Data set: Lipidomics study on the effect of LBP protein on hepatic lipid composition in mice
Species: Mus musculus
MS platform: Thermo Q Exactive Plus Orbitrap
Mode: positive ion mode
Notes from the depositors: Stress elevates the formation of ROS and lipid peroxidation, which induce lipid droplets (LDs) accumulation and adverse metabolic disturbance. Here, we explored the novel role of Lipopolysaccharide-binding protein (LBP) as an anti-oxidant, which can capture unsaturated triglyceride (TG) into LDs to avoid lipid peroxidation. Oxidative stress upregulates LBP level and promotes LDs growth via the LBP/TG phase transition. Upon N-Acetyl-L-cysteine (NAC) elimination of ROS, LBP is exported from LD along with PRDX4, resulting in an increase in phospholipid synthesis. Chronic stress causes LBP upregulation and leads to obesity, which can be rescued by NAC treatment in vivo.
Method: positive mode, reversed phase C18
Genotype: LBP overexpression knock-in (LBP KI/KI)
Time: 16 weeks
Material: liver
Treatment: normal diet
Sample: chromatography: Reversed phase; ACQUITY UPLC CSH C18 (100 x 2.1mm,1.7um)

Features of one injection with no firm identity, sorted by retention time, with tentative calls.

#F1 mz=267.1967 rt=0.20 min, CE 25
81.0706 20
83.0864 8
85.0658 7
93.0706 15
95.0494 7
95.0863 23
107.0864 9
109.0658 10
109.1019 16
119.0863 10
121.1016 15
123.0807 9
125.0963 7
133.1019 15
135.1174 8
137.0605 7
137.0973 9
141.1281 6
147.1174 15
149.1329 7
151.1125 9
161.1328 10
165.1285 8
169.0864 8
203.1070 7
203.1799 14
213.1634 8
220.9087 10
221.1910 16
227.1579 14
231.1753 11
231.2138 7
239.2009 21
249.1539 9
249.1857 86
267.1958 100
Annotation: Mass differences fit 2 H2O to 231.1753, CH2O2 to 221.1910. By mass alone: 165.1285 C11H17O+, 137.0973 C9H13O+, 135.1174 C10H15+, 133.1019 C10H13+, 121.1016 C9H13+, 119.0863 C9H11+, 109.1019 C8H13+, 109.0658 C7H9O+, 107.0864 C8H11+, 95.0863 C7H11+, 93.0706 C7H9+, 85.0658 C5H9O+, 83.0864 C6H11+, 81.0706 C6H9+.

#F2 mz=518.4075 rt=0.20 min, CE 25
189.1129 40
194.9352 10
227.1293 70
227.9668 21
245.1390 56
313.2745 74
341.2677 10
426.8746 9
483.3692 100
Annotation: Composition C28H56NO7+; not identified further. This scan alone may not settle the call.

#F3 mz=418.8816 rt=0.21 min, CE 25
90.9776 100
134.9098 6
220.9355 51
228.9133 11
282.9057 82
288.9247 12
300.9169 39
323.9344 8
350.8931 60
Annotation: Reads as inorganic or metal-containing ion. Estimated probability 0.80.

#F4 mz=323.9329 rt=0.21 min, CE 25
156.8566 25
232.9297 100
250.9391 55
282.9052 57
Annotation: Reads as inorganic or metal-containing ion. This scan alone may not settle the call. Estimated probability 0.78.

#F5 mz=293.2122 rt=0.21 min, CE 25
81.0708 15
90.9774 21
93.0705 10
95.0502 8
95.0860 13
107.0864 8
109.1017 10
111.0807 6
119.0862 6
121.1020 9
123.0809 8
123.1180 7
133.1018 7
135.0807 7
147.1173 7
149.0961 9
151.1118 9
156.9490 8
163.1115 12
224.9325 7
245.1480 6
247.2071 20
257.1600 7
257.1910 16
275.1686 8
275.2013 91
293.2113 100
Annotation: Mass differences fit 2 H2O to 257.1910, CH2O2 to 247.2071. By mass alone: 133.1018 C10H13+, 123.1180 C9H15+, 121.1020 C9H13+, 119.0862 C9H11+, 109.1017 C8H13+, 107.0864 C8H11+, 95.0860 C7H11+, 95.0502 C6H7O+, 93.0705 C7H9+, 81.0708 C6H9+.

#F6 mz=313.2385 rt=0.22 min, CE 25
81.0710 51 C6H9+
83.0863 52 C6H11+
85.1022 31 C6H13+
90.9774 44
95.0863 74 C7H11+
97.1020 50 C7H13+
109.1019 55 C8H13+
111.1175 17 C8H15+
113.0965 16 C7H13O+
121.1017 31 C9H13+ (C9H20O4 lost)
123.0816 16 C8H11O+ (C10H22O3 lost)
123.1176 41 C9H15+ (C9H18O4 lost)
125.0968 16 C8H13O+ (C10H20O3 lost)
125.1329 14 C9H17+ (C9H16O4 lost)
127.1125 19 C8H15O+ (C10H18O3 lost)
133.1019 16 C10H13+ (C8H20O4 lost)
135.1177 24 C10H15+ (C8H18O4 lost)
137.1328 18 C10H17+ (C8H16O4 lost)
141.1275 20
144.8710 13
147.1177 15 C11H15+ (C7H18O4 lost)
149.1336 15 C11H17+ (C7H16O4 lost)
161.1331 22 C12H17+ (C6H16O4 lost)
164.9208 24
165.1286 14 C11H17O+ (C7H16O3 lost)
217.1958 31
235.2079 20 C16H27O+ (C2H6O3 lost)
248.9013 46
249.2227 23 C17H29O+ (CH2O2 + H2O lost)
253.2178 20 C16H29O2+ (C2H4O2 lost)
263.2383 19
266.9120 23
271.1933 25 C15H27O4+ (C3H6 lost)
271.2275 100
277.2172 71
295.2271 79
Annotation: Composition C18H33O4+; not identified further. Estimated probability 0.98. The spectrum may be mixed.

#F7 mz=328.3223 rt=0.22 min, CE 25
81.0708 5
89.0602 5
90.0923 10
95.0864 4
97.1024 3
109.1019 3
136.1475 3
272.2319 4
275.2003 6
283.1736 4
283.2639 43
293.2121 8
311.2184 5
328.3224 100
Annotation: Best ion formula, uncertain: C20H42NO2+. The call may need more than this one scan.

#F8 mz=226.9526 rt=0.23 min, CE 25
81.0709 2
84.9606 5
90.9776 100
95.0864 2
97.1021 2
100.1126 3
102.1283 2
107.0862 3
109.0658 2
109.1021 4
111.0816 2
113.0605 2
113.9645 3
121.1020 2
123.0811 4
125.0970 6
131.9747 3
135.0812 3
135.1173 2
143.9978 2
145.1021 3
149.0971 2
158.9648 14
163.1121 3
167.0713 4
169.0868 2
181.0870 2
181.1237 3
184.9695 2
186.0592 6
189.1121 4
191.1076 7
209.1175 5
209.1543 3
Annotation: Likely salt cluster ion: C3HO4F3Na3+. Estimated probability 0.97. The spectrum may be mixed.

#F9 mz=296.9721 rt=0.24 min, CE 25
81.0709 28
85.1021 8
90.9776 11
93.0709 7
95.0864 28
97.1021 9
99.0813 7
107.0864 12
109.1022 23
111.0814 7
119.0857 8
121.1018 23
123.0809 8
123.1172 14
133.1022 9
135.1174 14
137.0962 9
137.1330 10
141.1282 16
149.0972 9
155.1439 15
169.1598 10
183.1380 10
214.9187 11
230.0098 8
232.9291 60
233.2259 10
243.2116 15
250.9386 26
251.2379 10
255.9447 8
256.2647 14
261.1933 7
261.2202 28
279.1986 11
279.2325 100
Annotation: By mass alone: 95.0864 C7H11+, 93.0709 C7H9+, 85.1021 C6H13+, 81.0709 C6H9+. The spectrum may be mixed.

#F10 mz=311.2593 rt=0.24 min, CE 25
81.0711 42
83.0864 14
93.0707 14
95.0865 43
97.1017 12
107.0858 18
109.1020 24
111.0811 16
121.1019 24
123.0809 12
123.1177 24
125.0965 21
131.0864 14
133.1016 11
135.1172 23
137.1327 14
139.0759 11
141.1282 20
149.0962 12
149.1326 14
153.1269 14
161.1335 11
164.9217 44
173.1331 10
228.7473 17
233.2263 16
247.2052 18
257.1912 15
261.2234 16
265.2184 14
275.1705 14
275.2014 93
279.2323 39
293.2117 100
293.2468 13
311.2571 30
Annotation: Best ion formula, uncertain: C19H35O3+. The call may need more than this one scan. The spectrum may be mixed.

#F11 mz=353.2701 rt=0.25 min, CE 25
81.0707 40 C6H9+
90.9779 22
95.0865 36 C7H11+
109.1019 28 C8H13+
121.1020 32 C9H13+
123.1180 27 C9H15+
127.1126 20 C8H15O+
135.1181 28 C10H15+
151.8500 19
168.0353 21
233.2265 23
279.2329 39
306.9092 28
322.2058 19
353.2733 100 C21H37O4+ (precursor)
Annotation: Tentatively the lipid MG 18:3 (C21H36O4, [M+H]+). Estimated probability 0.69.

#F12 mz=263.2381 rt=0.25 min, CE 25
80.9487 9
81.0710 27 C6H9+ (C12H22O lost)
90.9774 11
93.0710 12 C7H9+ (C11H22O lost)
95.0866 27 C7H11+ (C11H20O lost)
105.0707 9 C8H9+ (C10H22O lost)
107.0865 14 C8H11+ (C10H20O lost)
109.1022 26 C8H13+ (C10H18O lost)
119.0862 12 C9H11+ (C9H20O lost)
121.1020 17 C9H13+ (C9H18O lost)
123.1179 15 C9H15+ (C9H16O lost)
133.1020 17 C10H13+ (C8H18O lost)
135.1178 17 C10H15+ (C8H16O lost)
137.1337 9 C10H17+ (C8H14O lost)
142.9390 13
147.1178 16 C11H15+ (C7H16O lost)
149.1342 11 C11H17+ (C7H14O lost)
151.1109 9
161.1338 17 C12H17+ (C6H14O lost)
163.1487 8 C12H19+ (C6H12O lost)
164.9214 18
175.1487 13 C13H19+ (C5H12O lost)
189.1644 12
217.1962 13 C16H25+ (C2H6O lost)
229.9385 13
245.2275 65
263.2386 100 C18H31O+ (precursor)
Annotation: Composition C18H31O+; not identified further. Class: Fatty Acyls. Estimated probability 1.00.

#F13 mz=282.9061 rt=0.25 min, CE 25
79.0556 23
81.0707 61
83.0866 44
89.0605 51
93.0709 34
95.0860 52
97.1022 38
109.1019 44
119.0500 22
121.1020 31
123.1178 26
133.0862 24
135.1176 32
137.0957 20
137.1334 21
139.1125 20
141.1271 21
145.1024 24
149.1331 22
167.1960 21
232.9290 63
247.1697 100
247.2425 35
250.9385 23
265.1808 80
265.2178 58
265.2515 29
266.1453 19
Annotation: By mass alone: 81.0707 C6H9+. The spectrum may be mixed.

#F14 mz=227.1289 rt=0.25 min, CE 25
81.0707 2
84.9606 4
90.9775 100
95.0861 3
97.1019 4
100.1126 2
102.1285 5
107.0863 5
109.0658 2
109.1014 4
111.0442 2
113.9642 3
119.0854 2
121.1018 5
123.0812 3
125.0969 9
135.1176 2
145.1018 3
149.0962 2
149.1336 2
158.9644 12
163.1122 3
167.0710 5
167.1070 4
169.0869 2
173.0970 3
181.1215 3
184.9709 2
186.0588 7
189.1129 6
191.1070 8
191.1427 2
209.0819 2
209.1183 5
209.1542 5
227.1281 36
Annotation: Best ion formula, uncertain: C12H19O4+. Much of the strong signal is not assigned to this ion. The spectrum may be mixed.

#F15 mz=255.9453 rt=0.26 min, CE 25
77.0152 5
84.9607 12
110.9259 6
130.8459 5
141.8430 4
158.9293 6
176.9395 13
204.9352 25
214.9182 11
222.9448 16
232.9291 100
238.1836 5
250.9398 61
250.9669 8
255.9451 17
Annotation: Reads as inorganic or metal-containing ion. Estimated probability 0.80. The spectrum may be mixed.

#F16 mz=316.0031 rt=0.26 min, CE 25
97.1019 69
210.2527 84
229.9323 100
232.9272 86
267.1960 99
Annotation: Reads as inorganic or metal-containing ion. This scan alone may not settle the call. Estimated probability 0.78. The spectrum may be mixed.
